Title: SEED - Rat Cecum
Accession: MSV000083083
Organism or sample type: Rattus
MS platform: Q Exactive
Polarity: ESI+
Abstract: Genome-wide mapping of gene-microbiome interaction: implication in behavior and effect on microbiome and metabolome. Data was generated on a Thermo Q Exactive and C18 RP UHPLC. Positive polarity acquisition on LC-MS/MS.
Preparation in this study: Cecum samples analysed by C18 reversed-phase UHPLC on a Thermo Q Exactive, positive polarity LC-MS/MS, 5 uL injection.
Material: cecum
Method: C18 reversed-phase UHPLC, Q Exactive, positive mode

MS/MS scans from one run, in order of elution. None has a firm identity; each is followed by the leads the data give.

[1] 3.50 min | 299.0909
107.049 (100) C7H7O+ (C10H8O4 lost)
108.052 (4)
172.918 (3)
193.049 (4)
239.070 (22) C15H11O3+ (C2H4O2 lost)
251.995 (4)
253.085 (27)
281.084 (4)
299.090 (4) precursor
Annotation: Ion C17H15O5+, likely [M+H]+ of C17H14O5; structure open.
Chance of each structure for C17H14O5 [M+H]+: O=C1C=C(c2ccc(O)cc2O)C(Cc2ccc(O)cc2)O1 (0.49) | O=C(O)C=C1c2ccc(O)cc2OC1Cc1ccc(O)cc1 (0.04) | O=C1OC(Cc2ccc(O)cc2)C(c2ccc(O)cc2)=C1O (0.03) | something else (0.44)

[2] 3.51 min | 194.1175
58.066 (17) C3H8N+ (C8H8O2 lost)
70.942 (2)
71.952 (21)
98.941 (1)
107.049 (2)
111.968 (6)
112.966 (3)
112.978 (7)
129.979 (2)
130.989 (6)
135.044 (68) C8H7O2+ (C3H9N lost)
136.047 (3)
194.117 (100) precursor
Annotation: Ion C11H16NO2+, likely [M]+ of C11H16NO2; structure open.
Chance of each structure for C11H16NO2 [M]+: (4-carboxyphenyl)methyl-trimethylazanium, C[N+](C)(C)Cc1ccc(C(=O)O)cc1 (0.48) | (3-carboxyphenyl)methyl-trimethylazanium, C[N+](C)(C)Cc1cccc(C(=O)O)c1 (0.03) | something else (0.49)

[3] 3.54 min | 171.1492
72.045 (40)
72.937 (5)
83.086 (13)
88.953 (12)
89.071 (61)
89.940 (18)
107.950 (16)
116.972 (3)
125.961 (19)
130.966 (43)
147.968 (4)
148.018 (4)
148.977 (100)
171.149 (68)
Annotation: Tentative composition C9H19N2O+.

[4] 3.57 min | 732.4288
70.065 (100) C4H8N+
72.081 (48) C4H10N+
86.096 (91) C5H12N+
120.080 (39) C8H10N+
157.097 (29) C7H13N2O2+
167.081 (98) C8H11N2O2+
185.092 (100) C8H13N2O3+
213.159 (12) C11H21N2O2+
219.150 (32) C13H19N2O+
270.178 (10)
280.165 (67) C14H22N3O3+
298.176 (47) C14H24N3O4+
397.242 (27) C18H37O9+
486.290 (16) C22H40N5O7+
Annotation: Ion C36H58N7O9+, likely [M+H]+ of C36H57N7O9; structure open. This scan alone may not settle the call.

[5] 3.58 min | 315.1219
70.066 (4)
81.070 (4) C6H9+
105.070 (4)
107.049 (28) C7H7O+
123.044 (21) C7H7O2+ (C11H12O3 lost)
132.977 (4)
133.065 (100) C9H9O+ (C9H10O4 lost)
137.058 (4)
149.060 (24) C9H9O2+ (C9H10O3 lost)
165.054 (8) C9H9O3+ (C9H10O2 lost)
279.101 (16) C18H15O3+ (2 H2O lost)
297.111 (21) C18H17O4+ (H2O lost)
297.221 (5)
315.122 (6) precursor
Annotation: Tentatively 6-Hydroxyenterolactone, O=C1OCC(Cc2cccc(O)c2)C1Cc1cc(O)ccc1O or a related isomer (C18H18O5, [M+H]+). Class: Furanoid lignans.
Chance of each structure for C18H18O5 [M+H]+: 5-Hydroxyenterolactone, O=C1OCC(Cc2cccc(O)c2)C1Cc1cc(O)cc(O)c1 (0.26) | 4'-Hydroxyenterolactone, O=C1OCC(Cc2ccc(O)c(O)c2)C1Cc1cccc(O)c1 (0.10) | 4-Hydroxyenterolactone, O=C1OCC(Cc2cccc(O)c2)C1Cc1ccc(O)c(O)c1 (0.08) | 6'-Hydroxyenterolactone, O=C1OCC(Cc2cc(O)ccc2O)C1Cc1cccc(O)c1 (0.04) | 6-Hydroxyenterolactone, O=C1OCC(Cc2cccc(O)c2)C1Cc1cc(O)ccc1O (0.04) | something else (0.48)

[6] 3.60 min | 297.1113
75.944 (5)
84.960 (10)
92.100 (6)
133.065 (100) C9H9O+ (C9H8O3 lost)
149.060 (26) C9H9O2+ (C9H8O2 lost)
164.952 (7)
165.055 (7) C9H9O3+ (C9H8O lost)
204.933 (7)
232.928 (34)
250.940 (11)
279.100 (6)
297.111 (28) precursor
Annotation: Composition C18H17O4+; not identified further. This scan alone may not settle the call.
Chance of each structure for C18H18O5 [M+H-H2O]+: 5-Hydroxyenterolactone, O=C1OCC(Cc2cccc(O)c2)C1Cc1cc(O)cc(O)c1 (0.09) | 4-Hydroxyenterolactone, O=C1OCC(Cc2cccc(O)c2)C1Cc1ccc(O)c(O)c1 (0.03) | something else (0.88)

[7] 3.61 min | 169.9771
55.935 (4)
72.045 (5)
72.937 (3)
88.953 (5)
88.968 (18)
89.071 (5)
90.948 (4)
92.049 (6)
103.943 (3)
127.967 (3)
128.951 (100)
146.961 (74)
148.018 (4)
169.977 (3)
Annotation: Reads as inorganic or metal-containing ion.

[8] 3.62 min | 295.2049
81.070 (8) C6H9+
85.107 (7)
145.101 (11) C11H13+ (C10H14O lost)
157.101 (8) C12H13+ (C9H14O lost)
237.164 (9) C18H21+ (C3H6O lost)
239.143 (9) C17H19O+ (C4H8 lost)
277.085 (14)
295.205 (100) precursor
Annotation: Composition C21H27O+; not identified further. This scan alone may not settle the call.
Chance of each structure for C21H26O [M+H]+: CC1CC=C2C3=C(CCC21C)C1(C)CCC(=O)C=C1C1CC31 (0.08) | C#CC12CCC(=C)C=C1CCC1C3CCC(=O)C3(C)CCC12 (0.07) | C=C1CC2=C(CCC3(C)C2=CCC3C)C2(C)CCC(=O)C=C12 (0.05) | CC(=O)C1=CC=C2C3=CC=C4CCCCC4(C)C3CCC12C (0.03) | something else (0.77)

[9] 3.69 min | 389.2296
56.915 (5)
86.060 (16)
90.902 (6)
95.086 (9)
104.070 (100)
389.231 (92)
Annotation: Tentative composition C21H34NaO5+. This scan alone may not settle the call. Much of the strong signal is not assigned to this ion.

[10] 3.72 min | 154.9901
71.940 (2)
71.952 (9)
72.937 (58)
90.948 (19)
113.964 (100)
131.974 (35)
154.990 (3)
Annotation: Reads as inorganic or metal-containing ion.

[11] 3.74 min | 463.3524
54.038 (5)
81.891 (6)
89.866 (6)
112.075 (31) C6H10NO+
123.084 (7)
446.325 (100) C27H44NO4+ (NH3 lost)
447.328 (9)
463.355 (60) precursor
Annotation: Tentative composition C27H47N2O4+.

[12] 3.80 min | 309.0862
206.083 (3)
263.081 (100) C16H11N2O2+ (CH2O2 lost)
264.084 (4)
281.063 (3)
281.092 (42) C16H13N2O3+ (CO lost)
282.096 (4)
309.086 (70) precursor
Annotation: Likely Flazin, O=C(O)c1cc2c([nH]c3ccccc32)c(-c2ccc(CO)o2)n1 (C17H12N2O4, [M+H]+).
Chance of each structure for C17H12N2O4 [M+H]+: Flazin, O=C(O)c1cc2c([nH]c3ccccc32)c(-c2ccc(CO)o2)n1 (0.75) | something else (0.25)

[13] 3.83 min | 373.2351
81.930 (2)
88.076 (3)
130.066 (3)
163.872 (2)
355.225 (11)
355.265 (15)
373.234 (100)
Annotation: Composition C21H34NaO4+; not identified further. This scan alone may not settle the call.

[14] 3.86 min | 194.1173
58.066 (17) C3H8N+ (C8H8O2 lost)
71.952 (20)
107.049 (3) C7H7O+ (C4H9NO lost)
111.968 (6)
112.967 (1)
112.978 (6)
129.978 (2)
130.989 (9)
135.044 (63) C8H7O2+ (C3H9N lost)
136.047 (2)
148.977 (1)
194.117 (100) precursor
Annotation: Ion C11H16NO2+, likely [M]+ of C11H16NO2; structure open.
Chance of each structure for C11H16NO2 [M]+: (4-carboxyphenyl)methyl-trimethylazanium, C[N+](C)(C)Cc1ccc(C(=O)O)cc1 (0.48) | (3-carboxyphenyl)methyl-trimethylazanium, C[N+](C)(C)Cc1cccc(C(=O)O)c1 (0.03) | something else (0.49)

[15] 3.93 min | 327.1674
95.031 (6)
107.964 (6)
202.083 (47) C10H13NNaO2+ (C7H11NO lost)
327.167 (100) precursor
Annotation: Ion C17H24N2NaO3+, likely [M+Na]+ of C17H24N2O3; structure open.

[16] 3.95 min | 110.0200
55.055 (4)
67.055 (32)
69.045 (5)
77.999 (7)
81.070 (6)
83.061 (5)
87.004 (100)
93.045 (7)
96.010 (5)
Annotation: Likely magnesium adduct ion: MgC2H4N3O+. This scan alone may not settle the call.

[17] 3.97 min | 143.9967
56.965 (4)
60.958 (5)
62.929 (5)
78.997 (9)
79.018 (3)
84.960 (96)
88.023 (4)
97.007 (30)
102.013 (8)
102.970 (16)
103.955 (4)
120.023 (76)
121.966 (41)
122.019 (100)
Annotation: Reads as inorganic or metal-containing ion. This scan alone may not settle the call.

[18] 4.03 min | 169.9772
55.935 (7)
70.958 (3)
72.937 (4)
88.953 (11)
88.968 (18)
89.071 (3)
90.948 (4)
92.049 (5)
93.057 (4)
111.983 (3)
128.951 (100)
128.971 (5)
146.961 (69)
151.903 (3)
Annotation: Reads as inorganic or metal-containing ion.

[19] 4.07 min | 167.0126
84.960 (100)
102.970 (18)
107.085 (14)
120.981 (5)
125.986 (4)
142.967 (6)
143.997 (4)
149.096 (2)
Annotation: Reads as inorganic or metal-containing ion.

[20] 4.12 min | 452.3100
51.996 (6)
110.071 (55) C5H8N3+
130.911 (8)
145.065 (9) C10H9O+
156.077 (16) C6H10N3O2+
406.308 (15)
452.313 (100) precursor
Annotation: Ion C24H42N3O5+, likely [M+H]+ of C24H41N3O5; structure open.
Chance of each structure for C24H41N3O5 [M+H]+: O=C(O)CCCCCCCCCCCCCCCCC(=O)NC(Cc1cnc[nH]1)C(=O)O (in silico) (0.12) | O=C(CCCCCCCC1OC1CCCCCCCCO)NC(Cc1cnc[nH]1)C(=O)O (in silico) (0.07) | something else (0.81)

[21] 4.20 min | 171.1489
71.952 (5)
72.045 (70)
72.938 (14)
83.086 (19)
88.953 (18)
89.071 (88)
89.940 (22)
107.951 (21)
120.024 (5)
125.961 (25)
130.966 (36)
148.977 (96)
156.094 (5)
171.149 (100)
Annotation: Tentative composition C9H19N2O+.

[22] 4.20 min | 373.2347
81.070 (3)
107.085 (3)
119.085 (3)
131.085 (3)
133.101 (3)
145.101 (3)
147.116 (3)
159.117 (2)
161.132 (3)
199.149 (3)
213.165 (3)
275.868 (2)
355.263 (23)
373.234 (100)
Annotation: Tentative composition C21H34NaO4+. This scan alone may not settle the call.

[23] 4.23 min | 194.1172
58.066 (20) C3H8N+ (C8H8O2 lost)
71.952 (28)
107.049 (2)
111.968 (8)
112.967 (5)
112.978 (12)
129.979 (5)
130.989 (10)
135.044 (68) C8H7O2+ (C3H9N lost)
136.047 (2)
194.117 (100) precursor
Annotation: Ion C11H16NO2+, likely [M]+ of C11H16NO2; structure open.
Chance of each structure for C11H16NO2 [M]+: (4-carboxyphenyl)methyl-trimethylazanium, C[N+](C)(C)Cc1ccc(C(=O)O)cc1 (0.48) | (3-carboxyphenyl)methyl-trimethylazanium, C[N+](C)(C)Cc1cccc(C(=O)O)c1 (0.03) | something else (0.49)

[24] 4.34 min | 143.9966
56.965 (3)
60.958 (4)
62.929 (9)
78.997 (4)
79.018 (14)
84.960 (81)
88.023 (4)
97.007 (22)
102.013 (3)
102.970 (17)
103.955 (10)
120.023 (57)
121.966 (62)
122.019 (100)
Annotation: Reads as inorganic or metal-containing ion. This scan alone may not settle the call.

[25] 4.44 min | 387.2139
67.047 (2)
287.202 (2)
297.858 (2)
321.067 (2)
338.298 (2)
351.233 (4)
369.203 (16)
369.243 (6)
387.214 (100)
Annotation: Ion C21H32NaO5+, likely [M+Na]+ of C21H32O5; structure open.

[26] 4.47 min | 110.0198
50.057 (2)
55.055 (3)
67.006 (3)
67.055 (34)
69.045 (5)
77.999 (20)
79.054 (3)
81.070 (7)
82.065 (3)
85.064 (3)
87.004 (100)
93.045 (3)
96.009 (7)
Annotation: Likely magnesium adduct ion: MgC2H4N3O+. This scan alone may not settle the call.

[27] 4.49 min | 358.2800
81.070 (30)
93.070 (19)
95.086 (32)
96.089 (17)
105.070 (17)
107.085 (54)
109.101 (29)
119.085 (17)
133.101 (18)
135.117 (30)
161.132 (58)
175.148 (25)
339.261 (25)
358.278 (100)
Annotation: Small ions: 135.117 C10H15+, 133.101 C10H13+, 119.085 C9H11+, 109.101 C8H13+, 107.085 C8H11+, 105.070 C8H9+, 95.086 C7H11+, 93.070 C7H9+, 81.070 C6H9+.

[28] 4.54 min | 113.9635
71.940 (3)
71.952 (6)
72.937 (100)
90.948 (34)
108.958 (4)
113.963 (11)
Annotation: Reads as inorganic or metal-containing ion.

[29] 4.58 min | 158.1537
57.070 (9) C4H9+ (C5H11NO lost)
102.091 (45) C5H12NO+ (C4H8 lost)
105.070 (1)
117.070 (3)
117.960 (4)
131.085 (7)
135.970 (1)
142.077 (1)
144.093 (4)
158.154 (100) precursor
Annotation: Ion C9H20NO+, likely [M+H]+ of C9H19NO; structure open. This scan alone may not settle the call.
